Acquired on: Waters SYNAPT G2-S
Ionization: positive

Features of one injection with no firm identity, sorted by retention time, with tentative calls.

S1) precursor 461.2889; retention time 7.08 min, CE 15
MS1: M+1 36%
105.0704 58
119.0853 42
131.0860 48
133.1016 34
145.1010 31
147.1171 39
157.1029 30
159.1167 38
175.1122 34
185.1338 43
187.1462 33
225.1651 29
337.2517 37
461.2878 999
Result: Unknown.

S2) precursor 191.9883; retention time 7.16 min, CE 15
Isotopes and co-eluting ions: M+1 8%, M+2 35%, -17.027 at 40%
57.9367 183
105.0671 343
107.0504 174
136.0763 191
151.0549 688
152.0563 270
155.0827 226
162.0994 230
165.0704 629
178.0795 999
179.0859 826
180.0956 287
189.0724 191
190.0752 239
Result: Not annotated.

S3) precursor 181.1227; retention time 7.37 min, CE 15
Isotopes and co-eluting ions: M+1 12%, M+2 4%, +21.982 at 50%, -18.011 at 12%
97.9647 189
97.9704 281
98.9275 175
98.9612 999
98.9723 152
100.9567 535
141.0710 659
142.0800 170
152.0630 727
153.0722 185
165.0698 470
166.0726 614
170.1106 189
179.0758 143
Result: No annotation.

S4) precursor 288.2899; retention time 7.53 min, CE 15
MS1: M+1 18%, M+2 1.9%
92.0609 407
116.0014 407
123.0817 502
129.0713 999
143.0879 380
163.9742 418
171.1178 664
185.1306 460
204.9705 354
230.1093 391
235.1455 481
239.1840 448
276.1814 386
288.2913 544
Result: Ion formula probably C17H38NO2+. This scan alone may not settle the call. Some main peaks are unassigned, so the spectrum may be mixed.

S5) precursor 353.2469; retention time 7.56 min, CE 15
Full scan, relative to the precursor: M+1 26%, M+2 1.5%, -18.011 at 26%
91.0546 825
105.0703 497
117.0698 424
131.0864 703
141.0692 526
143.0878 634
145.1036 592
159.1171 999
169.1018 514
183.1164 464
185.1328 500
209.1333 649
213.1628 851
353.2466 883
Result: Ion formula probably C24H33O2+. Estimated probability 0.86.
Peak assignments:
m/z 91.0546 C7H7+
m/z 105.0703 C8H9+
m/z 117.0698 C9H9+
m/z 131.0864 C10H11+
m/z 159.1171 C12H15+
m/z 169.1018 C13H13+
m/z 183.1164 C14H15+
m/z 185.1328 C14H17+
m/z 209.1333 C16H17+
m/z 353.2466 C24H33O2+ (precursor)

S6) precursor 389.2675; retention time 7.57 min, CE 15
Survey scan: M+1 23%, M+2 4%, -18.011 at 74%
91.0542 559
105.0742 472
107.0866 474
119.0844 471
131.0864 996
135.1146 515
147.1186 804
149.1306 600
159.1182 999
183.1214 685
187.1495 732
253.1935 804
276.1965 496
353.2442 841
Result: Composition C24H37O4+; not identified further. Another ion of the same compound would help confirm this.

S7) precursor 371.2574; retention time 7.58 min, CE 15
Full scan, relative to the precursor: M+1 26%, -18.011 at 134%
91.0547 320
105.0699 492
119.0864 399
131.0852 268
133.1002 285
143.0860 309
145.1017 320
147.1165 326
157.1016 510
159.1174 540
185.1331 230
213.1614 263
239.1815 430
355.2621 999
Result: Composition C24H35O3+; not identified further. Estimated probability 0.98.
Peak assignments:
m/z 91.0547 C7H7+
m/z 105.0699 C8H9+
m/z 119.0864 C9H11+
m/z 131.0852 C10H11+
m/z 143.0860 C11H11+
m/z 145.1017 C11H13+
m/z 147.1165 C11H15+
m/z 157.1016 C12H13+
m/z 159.1174 C12H15+
m/z 185.1331 C14H17+

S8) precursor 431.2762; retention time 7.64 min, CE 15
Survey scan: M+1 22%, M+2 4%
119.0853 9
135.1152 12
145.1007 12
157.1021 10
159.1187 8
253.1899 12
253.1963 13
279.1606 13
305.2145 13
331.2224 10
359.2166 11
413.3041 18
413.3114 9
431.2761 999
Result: Ion formula probably C24H40NaO5+. This spectrum alone may not be enough to confirm it.

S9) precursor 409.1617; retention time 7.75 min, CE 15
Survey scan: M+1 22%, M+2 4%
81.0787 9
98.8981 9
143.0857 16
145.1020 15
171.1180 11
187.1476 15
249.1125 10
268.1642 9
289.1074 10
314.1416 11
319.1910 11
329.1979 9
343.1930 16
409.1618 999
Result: Ion formula probably C22H26NaO6+. This scan alone may not settle the call.

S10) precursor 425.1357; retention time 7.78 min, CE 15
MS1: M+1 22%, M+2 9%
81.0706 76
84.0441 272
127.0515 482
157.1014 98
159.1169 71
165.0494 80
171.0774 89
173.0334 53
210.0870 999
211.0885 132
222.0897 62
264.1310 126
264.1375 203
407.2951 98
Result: Not annotated.

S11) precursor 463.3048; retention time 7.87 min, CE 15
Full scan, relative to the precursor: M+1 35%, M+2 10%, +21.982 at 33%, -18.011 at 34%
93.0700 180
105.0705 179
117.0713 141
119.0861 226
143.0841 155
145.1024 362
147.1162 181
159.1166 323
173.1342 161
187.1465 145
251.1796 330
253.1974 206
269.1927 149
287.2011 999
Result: Ion formula probably C27H43O6+. This spectrum alone may not be enough to confirm it. Estimated probability 0.65.
Peak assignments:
m/z 93.0700 C7H9+
m/z 105.0705 C8H9+
m/z 119.0861 C9H11+
m/z 145.1024 C11H13+
m/z 159.1166 C12H15+
m/z 251.1796 C19H23+
m/z 287.2011 C19H27O2+

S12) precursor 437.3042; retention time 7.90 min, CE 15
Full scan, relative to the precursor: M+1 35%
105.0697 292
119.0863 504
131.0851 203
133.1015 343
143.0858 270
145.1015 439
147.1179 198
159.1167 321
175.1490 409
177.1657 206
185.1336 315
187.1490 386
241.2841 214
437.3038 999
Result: Ion formula probably C29H41O3+. Estimated probability 0.89.
Peak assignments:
m/z 105.0697 C8H9+
m/z 119.0863 C9H11+
m/z 131.0851 C10H11+
m/z 133.1015 C10H13+
m/z 143.0858 C11H11+
m/z 145.1015 C11H13+
m/z 147.1179 C11H15+
m/z 159.1167 C12H15+
m/z 175.1490 C13H19+
m/z 185.1336 C14H17+
m/z 187.1490 C14H19+
m/z 437.3038 C29H41O3+ (precursor)

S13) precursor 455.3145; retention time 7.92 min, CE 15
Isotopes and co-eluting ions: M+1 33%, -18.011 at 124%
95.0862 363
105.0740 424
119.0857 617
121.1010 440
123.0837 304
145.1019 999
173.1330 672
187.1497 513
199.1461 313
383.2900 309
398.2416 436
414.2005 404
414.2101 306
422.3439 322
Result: No confident match or formula.

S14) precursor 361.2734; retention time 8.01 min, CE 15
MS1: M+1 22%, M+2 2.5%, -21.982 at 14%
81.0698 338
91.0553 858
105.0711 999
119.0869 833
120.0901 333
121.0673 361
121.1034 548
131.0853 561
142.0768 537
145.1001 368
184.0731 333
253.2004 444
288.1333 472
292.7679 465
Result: No annotation.

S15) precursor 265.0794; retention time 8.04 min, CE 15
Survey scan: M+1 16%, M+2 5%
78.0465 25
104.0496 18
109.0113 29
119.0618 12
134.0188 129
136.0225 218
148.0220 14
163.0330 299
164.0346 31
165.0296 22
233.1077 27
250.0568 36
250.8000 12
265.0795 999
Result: Formula candidates: C16H13N2S+ (score 0.23, explains 70%).

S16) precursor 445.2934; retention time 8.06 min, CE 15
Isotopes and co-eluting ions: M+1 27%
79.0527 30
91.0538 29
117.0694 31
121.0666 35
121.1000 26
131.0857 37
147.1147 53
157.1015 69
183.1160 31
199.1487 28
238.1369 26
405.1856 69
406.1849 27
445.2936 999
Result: Ion formula probably C27H41O5+. This scan alone may not settle the call.

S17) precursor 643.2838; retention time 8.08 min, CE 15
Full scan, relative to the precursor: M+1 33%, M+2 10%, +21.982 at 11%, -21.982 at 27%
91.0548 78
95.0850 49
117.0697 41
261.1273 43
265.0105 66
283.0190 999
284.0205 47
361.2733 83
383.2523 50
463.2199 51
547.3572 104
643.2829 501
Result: Formula candidates: C33H43N2O11+ (score 0.57, explains 76%); C34H42ClF2N4O4+ (score 0.09, explains 82%). The first would be C33H42N2O11 as [M+H]+. Assuming C33H43N2O11+: fragments: 463.2199 C21H35O11+, 361.2733 C23H37O3+, 261.1273 C19H17O+, 117.0697 C9H9+, 95.0850 C7H11+, 91.0548 C7H7+.

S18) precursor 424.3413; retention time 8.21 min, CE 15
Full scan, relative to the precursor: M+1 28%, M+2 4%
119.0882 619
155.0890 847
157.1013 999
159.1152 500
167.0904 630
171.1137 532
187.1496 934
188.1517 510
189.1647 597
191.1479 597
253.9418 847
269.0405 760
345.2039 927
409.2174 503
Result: Ion formula probably C25H46NO4+. Some main peaks are unassigned, so the spectrum may be mixed.

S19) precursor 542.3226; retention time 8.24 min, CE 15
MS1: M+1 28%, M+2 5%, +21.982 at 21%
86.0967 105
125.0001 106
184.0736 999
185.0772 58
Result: Composition C28H49NO7P+; not identified further. Estimated probability 1.00.
Peak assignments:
m/z 86.0967 C5H12N+
m/z 125.0001 C2H6O4P+
m/z 184.0736 C5H15NO4P+

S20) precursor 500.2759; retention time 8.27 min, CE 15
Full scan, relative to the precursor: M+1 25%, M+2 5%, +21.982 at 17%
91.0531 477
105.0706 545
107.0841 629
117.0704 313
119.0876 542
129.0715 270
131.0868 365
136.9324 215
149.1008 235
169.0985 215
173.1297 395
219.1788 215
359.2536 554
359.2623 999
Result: Composition C25H43NO7P+; not identified further. This scan alone may not settle the call.

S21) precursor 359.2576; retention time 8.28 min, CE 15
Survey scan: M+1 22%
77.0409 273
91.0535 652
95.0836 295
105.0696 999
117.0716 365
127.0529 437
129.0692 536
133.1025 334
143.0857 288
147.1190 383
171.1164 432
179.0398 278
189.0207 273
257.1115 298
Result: Ion formula probably C23H35O3+. This scan alone may not settle the call.

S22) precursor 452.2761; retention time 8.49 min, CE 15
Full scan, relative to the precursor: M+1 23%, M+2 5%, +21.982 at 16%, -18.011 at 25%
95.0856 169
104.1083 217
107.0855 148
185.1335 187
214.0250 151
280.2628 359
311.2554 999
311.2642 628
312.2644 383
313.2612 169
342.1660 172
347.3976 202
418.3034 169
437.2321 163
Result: Composition C21H43NO7P+; not identified further. This scan alone may not settle the call.

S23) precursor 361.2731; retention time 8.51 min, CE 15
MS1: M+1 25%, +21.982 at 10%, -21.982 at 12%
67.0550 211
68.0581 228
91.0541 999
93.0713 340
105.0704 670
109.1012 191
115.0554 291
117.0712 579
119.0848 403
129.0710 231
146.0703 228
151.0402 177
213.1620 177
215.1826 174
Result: Ion formula probably C23H37O3+. This scan alone may not settle the call. Estimated probability 0.83.
Peak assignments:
m/z 67.0550 C5H7+
m/z 91.0541 C7H7+
m/z 105.0704 C8H9+
m/z 109.1012 C8H13+
m/z 115.0554 C9H7+
m/z 117.0712 C9H9+
m/z 129.0710 C10H9+
m/z 151.0402 C8H7O3+

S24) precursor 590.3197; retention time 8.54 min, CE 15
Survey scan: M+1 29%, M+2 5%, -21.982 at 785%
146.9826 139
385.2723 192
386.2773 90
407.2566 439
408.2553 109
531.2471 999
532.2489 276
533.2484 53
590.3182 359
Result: Composition C30H50NNaO7P+; not identified further.

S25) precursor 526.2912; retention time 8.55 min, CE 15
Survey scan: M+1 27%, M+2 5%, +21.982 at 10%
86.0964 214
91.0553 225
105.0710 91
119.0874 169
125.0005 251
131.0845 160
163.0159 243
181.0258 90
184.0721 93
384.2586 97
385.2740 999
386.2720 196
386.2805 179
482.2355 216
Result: Ion formula probably C27H45NO7P+. Estimated probability 0.84.
Peak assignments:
m/z 86.0964 C5H12N+
m/z 91.0553 C7H7+
m/z 105.0710 C8H9+
m/z 125.0005 C2H6O4P+
m/z 163.0159 C5H8O4P+
m/z 181.0258 C5H10O5P+
m/z 385.2740 C25H37O3+

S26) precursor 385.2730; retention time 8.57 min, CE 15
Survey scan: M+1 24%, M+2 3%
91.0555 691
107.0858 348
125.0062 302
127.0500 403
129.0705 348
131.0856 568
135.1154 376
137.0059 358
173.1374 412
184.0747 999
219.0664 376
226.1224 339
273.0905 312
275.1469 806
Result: No annotation.

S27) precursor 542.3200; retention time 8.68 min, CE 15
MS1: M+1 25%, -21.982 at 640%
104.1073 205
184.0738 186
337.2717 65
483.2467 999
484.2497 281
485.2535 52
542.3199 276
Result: Composition C26H50NNaO7P+; not identified further.

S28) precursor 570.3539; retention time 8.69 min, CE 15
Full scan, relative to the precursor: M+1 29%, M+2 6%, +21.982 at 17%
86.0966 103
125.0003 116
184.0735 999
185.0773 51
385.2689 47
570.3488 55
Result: Composition C30H53NO7P+; not identified further. Estimated probability 1.00.
Peak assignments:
m/z 86.0966 C5H12N+
m/z 125.0003 C2H6O4P+
m/z 184.0735 C5H15NO4P+

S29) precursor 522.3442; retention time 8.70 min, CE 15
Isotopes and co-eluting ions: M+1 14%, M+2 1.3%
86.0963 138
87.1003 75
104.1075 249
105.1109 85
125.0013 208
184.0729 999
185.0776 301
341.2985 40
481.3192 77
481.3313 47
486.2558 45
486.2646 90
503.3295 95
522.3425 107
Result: Tentatively the lipid LPC 18:2 (C26H50NO7P, [M+H]+). The selected precursor is its M+2 isotope peak. Estimated probability 0.63.
